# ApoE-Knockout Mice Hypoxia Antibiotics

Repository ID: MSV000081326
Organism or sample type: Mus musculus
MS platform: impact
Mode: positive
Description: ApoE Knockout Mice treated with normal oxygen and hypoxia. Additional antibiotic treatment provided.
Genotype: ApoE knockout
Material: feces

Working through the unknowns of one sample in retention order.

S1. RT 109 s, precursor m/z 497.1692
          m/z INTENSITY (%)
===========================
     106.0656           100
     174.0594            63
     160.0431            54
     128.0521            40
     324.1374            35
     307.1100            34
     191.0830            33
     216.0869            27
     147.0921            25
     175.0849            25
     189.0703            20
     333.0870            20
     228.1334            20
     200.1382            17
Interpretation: Probably not a sample metabolite as such: calcium adduct ion, CaC17H35N3O9S+. (p = 0.57)

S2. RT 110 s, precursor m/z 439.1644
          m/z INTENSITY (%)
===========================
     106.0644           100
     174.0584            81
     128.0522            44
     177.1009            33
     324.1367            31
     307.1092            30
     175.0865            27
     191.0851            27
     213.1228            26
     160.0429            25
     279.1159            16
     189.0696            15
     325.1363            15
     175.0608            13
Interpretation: Ion C19H27N4O6S+, likely [M+H]+ of C19H26N4O6S; structure open. Class: Carboxylic acids and derivatives. A better scan would help confirm this. (p = 0.83).
Annotated peaks: 106.0644 C7H8N+; 128.0522 C6H10NS+; 160.0429 C6H10NO2S+; 174.0584 C7H12NO2S+; 175.0865 C10H11N2O+; 213.1228 C10H17N2O3+; 279.1159 C14H19N2O2S+; 307.1092 C15H19N2O3S+; 324.1367 C15H22N3O3S+

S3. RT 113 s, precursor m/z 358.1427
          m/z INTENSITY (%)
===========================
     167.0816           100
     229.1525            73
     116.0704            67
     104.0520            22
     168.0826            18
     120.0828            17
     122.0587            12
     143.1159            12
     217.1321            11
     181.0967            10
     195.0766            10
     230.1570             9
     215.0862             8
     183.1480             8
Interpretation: Ion C15H24N3O5S+, likely [M+H]+ of C15H23N3O5S; structure open. (p = 0.79).
Candidates, with the chance of each: 0.20 CSCCC(NC(=O)C1CCC(=O)N1)C(=O)N1CCCC1C(=O)O as [M+H]+ (in silico); 0.04 Glu-Met-Pro, CSCCC(NC(=O)C(N)CCC(=O)O)C(=O)N1CCCC1C(=O)O as [M+H-H2O]+; 0.76 none of these
Annotated peaks: 104.0520 C4H10NS+; 116.0704 C5H10NO2+; 167.0816 C8H11N2O2+; 181.0967 C9H13N2O2+; 195.0766 C9H11N2O3+

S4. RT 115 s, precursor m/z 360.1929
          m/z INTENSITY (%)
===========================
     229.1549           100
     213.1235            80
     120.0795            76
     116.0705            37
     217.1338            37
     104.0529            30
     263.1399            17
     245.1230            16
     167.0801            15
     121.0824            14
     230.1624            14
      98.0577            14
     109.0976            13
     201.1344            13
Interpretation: Ion C19H26N3O4+, likely [M+H]+ of C19H25N3O4; structure open. A better scan would help confirm this. (p = 0.72).
Candidates for C19H25N3O4 [M+H]+, with the chance of each: 0.27 Phe-Pro-Pro, NC(Cc1ccccc1)C(=O)N1CCCC1C(=O)N1CCCC1C(=O)O; 0.07 Pro-Phe-Pro, O=C(NC(Cc1ccccc1)C(=O)N1CCCC1C(=O)O)C1CCCN1; 0.66 none of these
Annotated peaks: 116.0705 C5H10NO2+; 213.1235 C10H17N2O3+; 217.1338 C13H17N2O+; 229.1549 C11H21N2O3+; 263.1399 C14H19N2O3+ loss of C5H7NO

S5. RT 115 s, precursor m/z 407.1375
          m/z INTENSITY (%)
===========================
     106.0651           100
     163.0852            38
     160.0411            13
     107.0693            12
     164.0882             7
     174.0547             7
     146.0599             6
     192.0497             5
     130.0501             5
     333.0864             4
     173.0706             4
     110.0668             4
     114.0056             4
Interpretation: Tentatively CNC(=O)NC(C(=O)NC1C(=O)N2C1SC(C)(C)C2C(=O)O)c1ccccc1 or a related isomer (C18H22N4O5S, [M+H]+). Class: Peptidomimetics. (p = 0.52).
Candidates for C18H22N4O5S [M+H]+, with the chance of each: 0.30 CC1(C)SC2C(NC(=O)C(NC(=O)CN)c3ccccc3)C(=O)N2C1C(=O)O; 0.11 CNC(=O)NC(C(=O)NC1C(=O)N2C1SC(C)(C)C2C(=O)O)c1ccccc1; 0.59 none of these
Annotated peaks: 106.0651 C7H8N+; 130.0501 C5H8NO3+; 146.0599 C9H8NO+; 173.0706 C10H9N2O+; 174.0547 C10H8NO2+

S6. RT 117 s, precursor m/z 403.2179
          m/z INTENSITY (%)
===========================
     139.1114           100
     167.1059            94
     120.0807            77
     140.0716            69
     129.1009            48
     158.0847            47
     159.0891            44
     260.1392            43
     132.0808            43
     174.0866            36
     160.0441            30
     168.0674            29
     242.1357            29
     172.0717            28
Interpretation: By mass alone: 174.0866 C6H12N3O3+, 132.0808 C9H10N+, 120.0807 C8H10N+.

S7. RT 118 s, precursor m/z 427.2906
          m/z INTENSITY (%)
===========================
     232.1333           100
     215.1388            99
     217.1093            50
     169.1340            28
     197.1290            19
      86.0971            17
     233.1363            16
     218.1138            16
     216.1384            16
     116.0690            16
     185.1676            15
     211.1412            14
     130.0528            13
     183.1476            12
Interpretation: Ion C21H39N4O5+, likely [M+H]+ of C21H38N4O5; structure open. A better scan would help confirm this. (p = 0.89).
Candidates for C21H38N4O5 [M+H]+, with the chance of each: 0.04 CC(C)CC(NC(=O)C(N)C(C)C)C(=O)N1CCCC1C(=O)NC(C(=O)O)C(C)C; 0.03 CCC(C)C(NC(=O)C(N)C(C)C)C(=O)N1CCCC1C(=O)NC(C(=O)O)C(C)C (in silico); 0.03 CC(C)CC(N)C(=O)NC(C(=O)N1CCCC1C(=O)NC(C(=O)O)C(C)C)C(C)C (in silico); 0.90 none of these
Annotated peaks: 86.0971 C5H12N+; 130.0528 C8H6N2+•; 169.1340 C9H17N2O+; 197.1290 C10H17N2O2+; 215.1388 C10H19N2O3+; 216.1384 C14H18NO+; 232.1333 C14H18NO2+

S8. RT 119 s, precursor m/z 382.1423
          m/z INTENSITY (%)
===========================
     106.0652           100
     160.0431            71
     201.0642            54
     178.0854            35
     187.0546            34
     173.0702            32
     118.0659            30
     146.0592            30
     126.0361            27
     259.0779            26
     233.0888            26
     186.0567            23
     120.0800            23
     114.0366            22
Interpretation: Ion C17H24N3O5S+, likely [M+H]+ of C17H23N3O5S; structure open. Class: Carboxylic acids and derivatives. A better scan would help confirm this. (p = 0.79).
Annotated peaks: 106.0652 C7H8N+; 114.0366 C5H8NS+; 118.0659 C8H8N+; 120.0800 C8H10N+; 126.0361 C6H8NS+; 146.0592 C9H8NO+; 160.0431 C6H10NO2S+; 173.0702 C10H9N2O+; 178.0854 C10H12NO2+; 259.0779 C15H15O2S+

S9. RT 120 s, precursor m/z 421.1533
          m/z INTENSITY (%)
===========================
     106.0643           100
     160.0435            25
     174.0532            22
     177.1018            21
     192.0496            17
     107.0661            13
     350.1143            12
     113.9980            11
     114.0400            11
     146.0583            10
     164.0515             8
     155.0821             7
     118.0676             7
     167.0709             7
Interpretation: Ion C19H25N4O5S+, likely [M+H]+ of C19H24N4O5S; structure open. (p = 0.76).
Candidates for C19H24N4O5S [M+H]+, with the chance of each: 0.44 CC(N)C(=O)NC(C(=O)NC1C(=O)N2C1SC(C)(C)C2C(=O)O)c1ccccc1; 0.56 none of these
Annotated peaks: 106.0643 C7H8N+; 118.0676 C5H12NS+; 155.0821 C7H11N2O2+; 167.0709 C9H11O3+; 174.0532 C8H6N4O+•; 177.1018 C10H13N2O+

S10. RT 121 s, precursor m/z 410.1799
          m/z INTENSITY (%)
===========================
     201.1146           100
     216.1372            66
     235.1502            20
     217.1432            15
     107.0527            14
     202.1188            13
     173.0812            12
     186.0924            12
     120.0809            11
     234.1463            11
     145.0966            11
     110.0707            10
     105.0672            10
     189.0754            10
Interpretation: Best ion formula, uncertain: C20H28NO8+. A better scan would help confirm this. (p = 0.71).
Annotated peaks: 120.0809 C8H10N+; 173.0812 C8H13O4+; 189.0754 C8H13O5+; 201.1146 C13H15NO+•; 216.1372 C14H18NO+

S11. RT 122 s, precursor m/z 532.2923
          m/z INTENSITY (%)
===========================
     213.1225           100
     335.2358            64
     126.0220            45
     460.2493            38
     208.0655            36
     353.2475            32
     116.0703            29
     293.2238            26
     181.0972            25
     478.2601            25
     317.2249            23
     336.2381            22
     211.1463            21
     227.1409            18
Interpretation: Ion C26H46NO8S+, likely [M+H]+ of C26H45NO8S; structure open. Class: Steroids and steroid derivatives. (p = 0.76).
Candidates for C26H45NO8S [M+H]+, with the chance of each: 0.16 CC(CCC(=O)NCCS(=O)(=O)O)C1CCC2(O)C3C(O)CC4CC(O)CC(O)C4(C)C3CCC12C; 0.13 CC(CCC(=O)NCCS(=O)(=O)O)C1CCC2C3C(O)CC4C(O)C(O)CCC4(C)C3CC(O)C12C; 0.04 CCC12CCC(O)CC1C(O)C(O)C1C3CCC(C(C)CCC(=O)NCCS(=O)(=O)O)C3C(O)CC12; 0.67 none of these
Annotated peaks: 116.0703 C5H10NO2+; 126.0220 C2H8NO3S+; 317.2249 C24H29+; 335.2358 C24H31O+; 353.2475 C24H33O2+; 460.2493 C26H38NO4S+ loss of H8O4; 478.2601 C26H40NO5S+ loss of 3 H2O

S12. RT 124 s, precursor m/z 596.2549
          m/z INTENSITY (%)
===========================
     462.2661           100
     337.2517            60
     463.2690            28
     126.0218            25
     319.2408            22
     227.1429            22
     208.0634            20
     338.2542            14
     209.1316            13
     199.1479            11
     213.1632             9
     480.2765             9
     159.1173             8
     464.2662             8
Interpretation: Tentatively 3-Sulfocholyltaurine, CC(CCC(=O)NCCS(=O)(=O)O)C1CCC2C3C(O)CC4CC(OS(=O)(=O)O)CCC4(C)C3CC(O)C12C or a related isomer (C26H45NO10S2, [M+H]+). Class: Steroids and steroid derivatives. (p = 0.53).
Candidates for C26H45NO10S2 [M+H]+, with the chance of each: 0.40 3-Sulfocholyltaurine, CC(CCC(=O)NCCS(=O)(=O)O)C1CCC2C3C(O)CC4CC(OS(=O)(=O)O)CCC4(C)C3CC(O)C12C; 0.13 CC(CCC(=O)NCCS(=O)(=O)O)C1CCC2C3C(OS(=O)(=O)O)CC4CC(O)CCC4(C)C3CC(O)C12C; 0.06 CC(CCC(=O)NCCS(=O)(=O)O)C1CCC2C3C(OS(=O)(=O)O)C(O)C4CC(O)CCC4(C)C3CCC12C; 0.41 none of these
Annotated peaks: 126.0218 C2H8NO3S+; 159.1173 C12H15+; 199.1479 C15H19+; 208.0634 C7H14NO4S+; 209.1316 C16H17+; 213.1632 C16H21+; 227.1429 C16H19O+; 319.2408 C24H31+; 337.2517 C24H33O+

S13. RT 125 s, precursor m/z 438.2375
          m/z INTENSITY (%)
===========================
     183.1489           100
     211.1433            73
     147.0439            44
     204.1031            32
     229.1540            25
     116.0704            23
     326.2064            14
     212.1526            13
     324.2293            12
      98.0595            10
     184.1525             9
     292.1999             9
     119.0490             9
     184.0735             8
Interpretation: Likely Dicoumaroyl Spermidine, O=C(C=Cc1ccc(O)cc1)NCCCCNCCCNC(=O)C=Cc1ccc(O)cc1 or a close isomer (C25H31N3O4, [M+H]+). (p = 0.76).
Candidates for C25H31N3O4 [M+H]+, with the chance of each: 0.39 Dicoumaroyl Spermidine, O=C(C=Cc1ccc(O)cc1)NCCCCNCCCNC(=O)C=Cc1ccc(O)cc1; 0.21 O=C1CC(c2ccc(O)cc2)NCCCN(C(=O)C=Cc2ccc(O)cc2)CCCCN1; 0.40 none of these
Annotated peaks: 98.0595 C5H8NO+; 116.0704 C5H10NO2+; 119.0490 C8H7O+; 147.0439 C9H7O2+; 183.1489 C10H19N2O+; 211.1433 C11H19N2O2+; 229.1540 C11H21N2O3+

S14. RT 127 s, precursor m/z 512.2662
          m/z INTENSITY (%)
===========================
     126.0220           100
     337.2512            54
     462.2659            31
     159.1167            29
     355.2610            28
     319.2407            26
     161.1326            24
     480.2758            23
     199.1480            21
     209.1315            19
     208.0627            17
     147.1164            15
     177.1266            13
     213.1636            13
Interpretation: Best ion formula, uncertain: C26H42NO7S+. (p = 0.59).
Annotated peaks: 126.0220 C2H8NO3S+; 147.1164 C11H15+; 159.1167 C12H15+; 161.1326 C12H17+; 177.1266 C12H17O+; 199.1480 C15H19+; 208.0627 C7H14NO4S+; 209.1315 C16H17+; 213.1636 C16H21+; 319.2407 C24H31+; 337.2512 C24H33O+; 355.2610 C24H35O2+

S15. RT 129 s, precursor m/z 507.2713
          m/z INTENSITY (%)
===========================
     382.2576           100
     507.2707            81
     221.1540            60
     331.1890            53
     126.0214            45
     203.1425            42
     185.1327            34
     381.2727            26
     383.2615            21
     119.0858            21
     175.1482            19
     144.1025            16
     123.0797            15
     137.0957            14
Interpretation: Best ion formula, uncertain: C23H43N2O8S+. (p = 0.51).
Annotated peaks: 119.0858 C9H11+; 123.0797 C8H11O+; 126.0214 C2H8NO3S+; 137.0957 C9H13O+; 144.1025 C7H14NO2+; 175.1482 C13H19+; 185.1327 C14H17+; 203.1425 C14H19O+; 221.1540 C14H21O2+; 331.1890 C20H27O4+; 381.2727 C21H37N2O4+; 382.2576 C21H36NO5+; 507.2707 C23H43N2O8S+ (precursor)

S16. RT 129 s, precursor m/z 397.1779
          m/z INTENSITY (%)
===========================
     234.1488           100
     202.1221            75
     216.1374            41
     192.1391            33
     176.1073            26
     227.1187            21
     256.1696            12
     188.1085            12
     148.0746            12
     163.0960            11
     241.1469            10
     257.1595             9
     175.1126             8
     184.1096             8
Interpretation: Best ion formula, uncertain: C19H29N2O5S+. This ion alone may not settle the call. (p = 0.60).
Annotated peaks: 148.0746 C9H10NO+; 163.0960 C7H15O4+; 176.1073 C11H14NO+; 192.1391 C12H18NO+; 202.1221 C13H16NO+; 216.1374 C14H18NO+; 227.1187 C14H15N2O+; 234.1488 C14H20NO2+; 256.1696 C17H22NO+

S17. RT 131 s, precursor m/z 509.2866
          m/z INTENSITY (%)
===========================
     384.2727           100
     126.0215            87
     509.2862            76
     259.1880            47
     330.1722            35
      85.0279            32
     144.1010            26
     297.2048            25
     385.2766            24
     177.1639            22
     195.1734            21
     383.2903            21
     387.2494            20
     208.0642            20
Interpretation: Ion C23H45N2O8S+, likely [M+H]+ of C23H44N2O8S; structure open. (p = 0.88).
Candidates for C23H44N2O8S [M+H]+, with the chance of each: 0.22 C[N+](C)(C)CC(CC(=O)[O-])OC(=O)CCCCCCCCCCCCC(=O)NCCS(=O)(=O)O (in silico); 0.78 none of these
Annotated peaks: 85.0279 C4H5O2+; 126.0215 C2H8NO3S+; 144.1010 C7H14NO2+; 177.1639 C13H21+; 195.1734 C13H23O+; 208.0642 C7H14NO4S+; 297.2048 C17H29O4+; 330.1722 C16H28NO4S+; 383.2903 C21H39N2O4+; 384.2727 C21H38NO5+; 387.2494 C19H35N2O6+; 509.2862 C23H45N2O8S+ (precursor)

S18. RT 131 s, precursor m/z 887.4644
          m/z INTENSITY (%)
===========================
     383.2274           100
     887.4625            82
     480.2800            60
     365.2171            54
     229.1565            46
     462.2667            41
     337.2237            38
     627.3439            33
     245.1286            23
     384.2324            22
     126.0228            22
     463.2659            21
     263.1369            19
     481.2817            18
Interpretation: Ion C46H63N8O10+, likely [M+H]+ of C46H62N8O10; structure open. (p = 0.88).
Candidates for C46H62N8O10 [M+H]+, with the chance of each: 0.38 CCC(C)C(NC(=O)C1CCCN1C(=O)CNC(=O)C1CCCN1C(=O)C(Cc1ccccc1)NC(=O)C1CCCN1C(=O)C(N)Cc1ccc(O)cc1)C(=O)N1CCCC1C(=O)O; 0.03 CC(C)CC(NC(=O)C1CCCN1C(=O)CNC(=O)C1CCCN1C(=O)C(Cc1ccccc1)NC(=O)C1CCCN1C(=O)C(N)Cc1ccc(O)cc1)C(=O)N1CCCC1C(=O)O (in silico); 0.59 none of these
Annotated peaks: 229.1565 C14H19N3+•; 245.1286 C14H17N2O2+; 263.1369 C10H15N8O+; 337.2237 C17H29N4O3+; 887.4625 C46H63N8O10+ (precursor)

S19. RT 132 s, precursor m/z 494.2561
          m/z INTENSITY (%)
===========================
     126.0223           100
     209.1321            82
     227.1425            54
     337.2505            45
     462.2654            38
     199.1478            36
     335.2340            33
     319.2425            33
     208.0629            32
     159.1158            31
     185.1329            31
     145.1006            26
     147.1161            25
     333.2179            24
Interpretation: Best ion formula, uncertain: C26H40NO6S+. (p = 0.71).
Annotated peaks: 126.0223 C2H8NO3S+; 145.1006 C11H13+; 147.1161 C11H15+; 159.1158 C12H15+; 185.1329 C14H17+; 199.1478 C15H19+; 208.0629 C7H14NO4S+; 209.1321 C16H17+; 227.1425 C16H19O+; 319.2425 C24H31+; 337.2505 C24H33O+

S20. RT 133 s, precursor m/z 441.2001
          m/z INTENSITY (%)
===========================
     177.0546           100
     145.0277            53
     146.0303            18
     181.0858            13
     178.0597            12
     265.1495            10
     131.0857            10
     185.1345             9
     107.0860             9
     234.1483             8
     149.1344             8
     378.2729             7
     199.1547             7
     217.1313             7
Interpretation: Likely Diferuloyl putrescine, COc1cc(C=CC(=O)NCCCCNC(=O)C=Cc2ccc(O)c(OC)c2)ccc1O or a close isomer (C24H28N2O6, [M+H]+). (p = 0.76).
Candidates for C24H28N2O6 [M+H]+, with the chance of each: 0.39 Diferuloyl putrescine, COc1cc(C=CC(=O)NCCCCNC(=O)C=Cc2ccc(O)c(OC)c2)ccc1O; 0.08 COc1ccc(C=CC(=O)NCCCCNC(=O)C=Cc2ccc(OC)c(O)c2)cc1O; 0.53 none of these
Annotated peaks: 107.0860 C8H11+; 131.0857 C10H11+; 145.0277 C9H5O2+; 177.0546 C10H9O3+; 181.0858 C10H13O3+; 234.1483 C14H20NO2+

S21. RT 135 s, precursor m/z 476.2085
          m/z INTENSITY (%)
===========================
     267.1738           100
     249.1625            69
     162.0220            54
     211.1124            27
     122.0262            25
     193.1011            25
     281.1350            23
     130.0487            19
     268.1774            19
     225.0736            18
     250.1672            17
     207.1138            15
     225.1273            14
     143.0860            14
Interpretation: By mass alone: 143.0860 C11H11+.

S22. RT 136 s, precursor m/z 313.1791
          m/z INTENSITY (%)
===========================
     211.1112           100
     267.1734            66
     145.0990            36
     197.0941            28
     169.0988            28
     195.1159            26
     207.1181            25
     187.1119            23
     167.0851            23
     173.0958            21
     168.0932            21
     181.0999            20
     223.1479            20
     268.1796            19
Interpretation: Ion C20H25O3+, likely [M+H]+ of C20H24O3; structure open. (p = 0.86).
Candidates for C20H24O3 [M+H]+, with the chance of each: 0.26 CCc1c(C)ccc2c1C(=O)CC1C3(C)CCCC21COC3=O; 0.08 C=C(C)c1ccc2c(c1)C(=O)CC1C(C)(C(=O)O)CCCC21C (in silico); 0.04 CCc1c(C)ccc2c1C(=O)CC1C3(C)CCCC21OCC3=O; 0.62 none of these
Annotated peaks: 167.0851 C13H11+; 168.0932 C13H12+•; 173.0958 C12H13O+; 187.1119 C13H15O+; 195.1159 C15H15+; 211.1112 C15H15O+; 223.1479 C17H19+ loss of C3H6O3; 267.1734 C19H23O+ loss of CH2O2

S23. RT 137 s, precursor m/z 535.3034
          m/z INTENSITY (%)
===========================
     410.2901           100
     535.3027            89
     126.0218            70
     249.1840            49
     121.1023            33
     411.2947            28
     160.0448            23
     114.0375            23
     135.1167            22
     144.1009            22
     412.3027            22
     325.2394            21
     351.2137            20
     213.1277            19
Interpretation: Ion C25H47N2O8S+, likely [M+H]+ of C25H46N2O8S; structure open. (p = 0.74).
Candidates for C25H46N2O8S [M+H]+, with the chance of each: 0.21 C[N+](C)(C)CC(CC(=O)[O-])OC(=O)CCCCCCCC=CCCCCCC(=O)NCCS(=O)(=O)O (in silico); 0.79 none of these
Annotated peaks: 114.0375 C5H8NS+; 126.0218 C2H8NO3S+; 135.1167 C10H15+; 144.1009 C7H14NO2+; 213.1277 C15H17O+; 249.1840 C16H25O2+; 325.2394 C22H31NO+•; 351.2137 C15H31N2O7+; 410.2901 C23H40NO5+; 535.3027 C25H47N2O8S+ (precursor)

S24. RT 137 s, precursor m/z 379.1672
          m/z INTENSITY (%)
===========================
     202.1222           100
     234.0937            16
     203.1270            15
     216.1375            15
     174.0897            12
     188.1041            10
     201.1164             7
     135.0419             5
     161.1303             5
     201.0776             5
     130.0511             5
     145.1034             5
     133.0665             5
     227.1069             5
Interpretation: Ion C19H27N2O4S+, likely [M+H]+ of C19H26N2O4S; structure open. A better scan would help confirm this. (p = 0.73).
Annotated peaks: 145.1034 C8H17S+; 202.1222 C13H16NO+; 216.1375 C14H18NO+; 234.0937 C13H16NOS+

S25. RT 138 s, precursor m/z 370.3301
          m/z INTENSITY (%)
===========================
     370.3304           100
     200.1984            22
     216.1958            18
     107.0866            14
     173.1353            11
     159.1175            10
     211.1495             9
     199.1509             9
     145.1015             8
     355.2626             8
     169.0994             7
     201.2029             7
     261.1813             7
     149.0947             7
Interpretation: Best ion formula, uncertain: C22H44NO3+. A better scan would help confirm this.

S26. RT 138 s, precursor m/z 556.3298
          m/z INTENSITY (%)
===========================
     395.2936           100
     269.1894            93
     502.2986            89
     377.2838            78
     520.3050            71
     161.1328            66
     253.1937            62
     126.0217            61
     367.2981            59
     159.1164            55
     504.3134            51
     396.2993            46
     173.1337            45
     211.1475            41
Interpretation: Ion C29H50NO7S+, likely [M+H]+ of C29H49NO7S; structure open. Class: Steroids and steroid derivatives. (p = 0.84).
Candidates for C29H49NO7S [M+H]+, with the chance of each: 0.07 CC(=CCCC(C)C1CCC2C3C(O)C(O)C4CC(O)CCC4(C)C3CCC12C)C(=O)NCCS(=O)(=O)O (in silico); 0.03 CC(CCCC(C)C1CCC2C3C(=O)CC4CC(O)CCC4(C)C3CC(O)C12C)C(=O)NCCS(=O)(=O)O (in silico); 0.90 none of these
Annotated peaks: 126.0217 C2H8NO3S+; 159.1164 C12H15+; 161.1328 C12H17+; 211.1475 C16H19+; 253.1937 C19H25+; 269.1894 C19H25O+; 367.2981 C26H39O+; 377.2838 C27H37O+; 395.2936 C27H39O2+; 502.2986 C29H44NO4S+ loss of 3 H2O

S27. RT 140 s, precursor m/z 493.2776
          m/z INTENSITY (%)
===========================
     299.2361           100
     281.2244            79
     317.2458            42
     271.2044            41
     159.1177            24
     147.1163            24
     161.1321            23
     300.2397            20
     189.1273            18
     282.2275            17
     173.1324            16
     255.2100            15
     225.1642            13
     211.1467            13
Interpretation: Best ion formula, uncertain: C27H41O8+. Class: Steroids and steroid derivatives. (p = 0.73).
Candidates, with the chance of each: 0.09 CC(=O)C1CCC2C3CC=C4CC(OC5OC(C(=O)O)C(O)C(O)C5O)CCC4(C)C3CCC12C as [M+H]+ (in silico); 0.03 17alpha-hydroxypregnanolone glucuronide, CC(=O)C1(O)CCC2C3CCC4CC(OC5OC(C(=O)O)C(O)C(O)C5O)CCC4(C)C3CCC21C as [M+H-H2O]+; 0.88 none of these
Annotated peaks: 147.1163 C11H15+; 161.1321 C12H17+; 173.1324 C13H17+; 189.1273 C13H17O+; 225.1642 C17H21+; 255.2100 C19H27+; 271.2044 C19H27O+; 299.2361 C21H31O+; 317.2458 C21H33O2+

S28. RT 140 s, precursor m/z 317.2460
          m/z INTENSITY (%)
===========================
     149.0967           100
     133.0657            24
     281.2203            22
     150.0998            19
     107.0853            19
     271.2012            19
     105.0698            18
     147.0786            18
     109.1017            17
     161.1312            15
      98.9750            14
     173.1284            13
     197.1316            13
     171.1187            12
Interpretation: Best ion formula, uncertain: C21H33O2+.

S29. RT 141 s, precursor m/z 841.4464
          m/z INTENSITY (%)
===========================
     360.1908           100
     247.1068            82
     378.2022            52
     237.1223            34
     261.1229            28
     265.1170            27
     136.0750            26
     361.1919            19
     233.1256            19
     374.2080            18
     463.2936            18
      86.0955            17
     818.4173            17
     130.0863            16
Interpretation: By mass alone: 130.0863 C6H12NO2+, 86.0955 C5H12N+.
